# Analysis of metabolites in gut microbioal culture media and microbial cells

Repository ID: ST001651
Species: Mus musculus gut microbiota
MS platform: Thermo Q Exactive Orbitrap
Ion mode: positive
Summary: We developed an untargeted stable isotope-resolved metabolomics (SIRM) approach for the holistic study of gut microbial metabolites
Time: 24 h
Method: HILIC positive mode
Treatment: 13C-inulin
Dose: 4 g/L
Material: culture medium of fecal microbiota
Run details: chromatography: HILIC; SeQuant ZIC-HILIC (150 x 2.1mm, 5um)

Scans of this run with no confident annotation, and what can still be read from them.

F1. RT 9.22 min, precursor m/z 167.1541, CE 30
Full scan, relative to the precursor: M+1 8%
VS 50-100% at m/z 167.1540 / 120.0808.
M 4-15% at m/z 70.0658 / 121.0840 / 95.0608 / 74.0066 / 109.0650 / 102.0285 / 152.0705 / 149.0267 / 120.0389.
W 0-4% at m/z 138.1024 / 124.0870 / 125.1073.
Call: Ion formula probably C10H19N2+. The call may need more than this one scan.

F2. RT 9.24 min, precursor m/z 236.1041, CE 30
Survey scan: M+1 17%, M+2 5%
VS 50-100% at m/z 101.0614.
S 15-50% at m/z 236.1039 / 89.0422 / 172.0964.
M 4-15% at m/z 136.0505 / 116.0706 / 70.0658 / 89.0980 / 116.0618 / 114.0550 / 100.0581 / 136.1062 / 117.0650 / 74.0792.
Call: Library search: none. Formula: undetermined. Fragments with one fitting formula: 116.0706 C5H10NO2+, 114.0550 C5H8NO2+, 70.0658 C4H8N+.

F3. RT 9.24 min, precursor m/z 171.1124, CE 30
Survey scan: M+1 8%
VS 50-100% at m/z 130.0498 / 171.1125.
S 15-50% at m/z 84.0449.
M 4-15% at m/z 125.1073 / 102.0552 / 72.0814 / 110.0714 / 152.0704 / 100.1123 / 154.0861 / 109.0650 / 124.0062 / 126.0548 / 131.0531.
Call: Composition C8H15N2O2+; not identified further.

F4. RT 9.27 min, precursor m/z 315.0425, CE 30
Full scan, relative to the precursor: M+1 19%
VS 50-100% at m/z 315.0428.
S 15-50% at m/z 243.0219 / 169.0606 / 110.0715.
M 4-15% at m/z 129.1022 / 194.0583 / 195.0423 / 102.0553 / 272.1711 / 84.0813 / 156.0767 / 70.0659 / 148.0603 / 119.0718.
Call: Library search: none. Formula: undetermined. Fragments with one fitting formula: 110.0715 C5H8N3+, 102.0553 C4H8NO2+, 84.0813 C5H10N+.

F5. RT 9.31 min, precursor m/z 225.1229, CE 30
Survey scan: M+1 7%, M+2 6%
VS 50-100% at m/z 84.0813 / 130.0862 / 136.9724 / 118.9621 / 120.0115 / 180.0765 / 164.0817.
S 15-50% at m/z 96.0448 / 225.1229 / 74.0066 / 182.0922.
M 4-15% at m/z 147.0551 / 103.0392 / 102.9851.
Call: Ion formula probably C11H17N2O3+.

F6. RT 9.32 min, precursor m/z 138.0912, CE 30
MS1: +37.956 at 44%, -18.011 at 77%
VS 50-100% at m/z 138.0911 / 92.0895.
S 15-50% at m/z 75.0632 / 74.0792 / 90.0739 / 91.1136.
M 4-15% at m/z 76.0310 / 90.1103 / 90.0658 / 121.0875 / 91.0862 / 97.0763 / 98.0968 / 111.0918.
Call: Likely formula C8H11NO ([M+H]+, ion C8H12NO+).

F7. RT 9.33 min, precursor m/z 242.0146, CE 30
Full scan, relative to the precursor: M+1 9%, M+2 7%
VS 50-100% at m/z 120.0115 [C3H6NO2S+] / 152.9673 [C3H5O3S2+].
S 15-50% at m/z 78.9677 [CH3S2+] / 124.9726 [C2H5O2S2+] / 134.9568 [C3H3O2S2+] / 74.0066 [C2H4NS+] / 90.9675 [C2H3S2+] / 224.9882 [C6H9O5S2+] / 242.0147 [C6H12NO5S2+ (precursor)].
M 4-15% at m/z 151.9833 [C3H6NO2S2+] / 196.0095 [C5H10NO3S2+] / 106.9622 [C2H3OS2+] / 160.0425 [C6H10NO2S+] / 74.9905 [C2H3OS+].
Call: [M+H]+ of C6H11NO5S2, probably 3-Mercaptolactate-cysteine disulfide, NC(CSSCC(O)C(=O)O)C(=O)O. Class: Carboxylic acids and derivatives.
Structure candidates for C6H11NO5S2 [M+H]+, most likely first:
  3-Mercaptolactate-cysteine disulfide, NC(CSSCC(O)C(=O)O)C(=O)O, p=0.73
  not listed, p=0.27

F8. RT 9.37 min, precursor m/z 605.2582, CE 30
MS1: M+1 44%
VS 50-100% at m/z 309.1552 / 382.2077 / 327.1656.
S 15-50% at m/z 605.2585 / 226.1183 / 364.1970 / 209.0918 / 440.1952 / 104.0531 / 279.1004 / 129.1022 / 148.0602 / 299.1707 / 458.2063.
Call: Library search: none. Formula: undetermined. Fragments with one fitting formula: 129.1022 C6H13N2O+.

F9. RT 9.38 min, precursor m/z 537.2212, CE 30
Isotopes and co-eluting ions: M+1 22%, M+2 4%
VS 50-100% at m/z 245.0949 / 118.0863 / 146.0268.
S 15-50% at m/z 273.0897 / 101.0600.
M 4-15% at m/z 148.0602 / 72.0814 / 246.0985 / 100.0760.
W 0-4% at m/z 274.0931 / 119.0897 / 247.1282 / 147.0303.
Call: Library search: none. Tentative formulas, best first: C21H37N4O10S+ (93% of fragment height). Fragments with one fitting formula: 118.0863 C5H12NO2+, 101.0600 C5H9O2+, 100.0760 C5H10NO+, 72.0814 C4H10N+.

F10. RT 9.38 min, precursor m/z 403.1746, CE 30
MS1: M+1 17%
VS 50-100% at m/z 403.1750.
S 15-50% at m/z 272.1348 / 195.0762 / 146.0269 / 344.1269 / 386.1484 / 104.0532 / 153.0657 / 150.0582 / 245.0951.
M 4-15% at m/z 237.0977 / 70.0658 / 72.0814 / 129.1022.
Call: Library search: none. Tentative formulas, best first: C15H27N6O5S+ (97% of fragment height). Neutral losses: NH3 to 386.1484. Fragments with one fitting formula: 153.0657 C7H9N2O2+, 129.1022 C6H13N2O+, 72.0814 C4H10N+, 70.0658 C4H8N+.

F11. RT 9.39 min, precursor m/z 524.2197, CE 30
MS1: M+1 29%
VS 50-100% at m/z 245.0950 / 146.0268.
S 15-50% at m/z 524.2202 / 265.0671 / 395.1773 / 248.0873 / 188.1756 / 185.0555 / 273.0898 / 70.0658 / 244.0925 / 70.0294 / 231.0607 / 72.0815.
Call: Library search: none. Formula: undetermined. Neutral losses: C5H7NO3 to 395.1773. Fragments with one fitting formula: 72.0815 C4H10N+, 70.0658 C4H8N+, 70.0294 C3H4NO+.

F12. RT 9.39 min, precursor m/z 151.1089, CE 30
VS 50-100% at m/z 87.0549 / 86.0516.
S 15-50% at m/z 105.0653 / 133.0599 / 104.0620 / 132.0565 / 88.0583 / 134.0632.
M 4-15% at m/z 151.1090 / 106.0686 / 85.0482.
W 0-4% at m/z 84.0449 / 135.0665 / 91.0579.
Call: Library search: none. Formula: undetermined. Fragments with one fitting formula: 105.0653 C3H9N2O2+. The spectrum may be mixed.

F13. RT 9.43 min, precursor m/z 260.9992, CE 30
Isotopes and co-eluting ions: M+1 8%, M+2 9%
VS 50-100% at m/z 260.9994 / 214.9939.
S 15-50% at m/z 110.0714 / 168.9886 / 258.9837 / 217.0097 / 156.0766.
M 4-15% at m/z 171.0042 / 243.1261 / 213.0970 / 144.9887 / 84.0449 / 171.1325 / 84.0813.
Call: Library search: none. Formula: undetermined. Neutral losses: CO2 to 217.0097, CH2O2 to 214.9939.

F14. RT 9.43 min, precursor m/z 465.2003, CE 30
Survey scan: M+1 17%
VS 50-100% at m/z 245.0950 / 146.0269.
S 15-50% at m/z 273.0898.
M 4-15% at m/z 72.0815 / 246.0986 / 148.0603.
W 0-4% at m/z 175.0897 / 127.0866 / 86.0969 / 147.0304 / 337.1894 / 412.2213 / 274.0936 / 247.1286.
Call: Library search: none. Tentative formulas, best first: C18H33N4O8S+ (91% of fragment height). Fragments with one fitting formula: 72.0815 C4H10N+.

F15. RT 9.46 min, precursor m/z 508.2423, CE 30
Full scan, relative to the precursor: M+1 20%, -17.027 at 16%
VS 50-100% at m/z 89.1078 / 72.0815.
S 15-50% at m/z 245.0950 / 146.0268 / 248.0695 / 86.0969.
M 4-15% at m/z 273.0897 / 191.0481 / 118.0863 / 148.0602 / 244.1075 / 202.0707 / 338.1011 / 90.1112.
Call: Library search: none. Formula: undetermined. Fragments with one fitting formula: 118.0863 C5H12NO2+, 89.1078 C4H13N2+, 86.0969 C5H12N+, 72.0815 C4H10N+.
